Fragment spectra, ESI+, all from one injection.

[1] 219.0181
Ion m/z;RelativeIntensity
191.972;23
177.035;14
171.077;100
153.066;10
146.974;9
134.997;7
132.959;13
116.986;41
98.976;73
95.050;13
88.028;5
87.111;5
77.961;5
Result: No formula scored well. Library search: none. It comes off at 1.9 min.

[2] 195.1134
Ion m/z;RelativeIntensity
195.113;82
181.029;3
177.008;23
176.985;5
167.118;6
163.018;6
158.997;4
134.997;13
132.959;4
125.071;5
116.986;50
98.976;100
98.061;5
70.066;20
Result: Best ion formula, uncertain: C10H15N2O2+. Much of the strong signal is not assigned to this ion. It comes off at 1.8 min.

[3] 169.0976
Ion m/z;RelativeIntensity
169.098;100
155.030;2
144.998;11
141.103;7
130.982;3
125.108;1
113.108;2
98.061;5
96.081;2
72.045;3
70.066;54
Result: [M+H]+ of C8H12N2O2; best candidate, uncertain: Cyclo(-Ala-Pro), CC1N=C(O)C2CCCN2C1=O. Likely class: Carboxylic acids and derivatives. It comes off at 1.9 min.
Peak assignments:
  m/z 70.066 C4H8N+ loss of C4H5NO2
  m/z 72.045 C3H6NO+ loss of C5H7NO
  m/z 98.061 C5H8NO+ loss of C3H5NO
  m/z 141.103 C7H13N2O+ loss of CO
  m/z 169.098 C8H13N2O2+ (precursor)
Structure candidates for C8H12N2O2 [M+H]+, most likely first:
  Cyclo(-Ala-Pro), CC1N=C(O)C2CCCN2C1=O (70%)
  none of these (30%)

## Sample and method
Species: Pseudomonas fluorescens
MS platform: Q Exactive
Preparation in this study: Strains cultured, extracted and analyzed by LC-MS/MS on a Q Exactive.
Strain: FW300-N2E3
Dataset: Tiny Earth JGI strains Batch 1
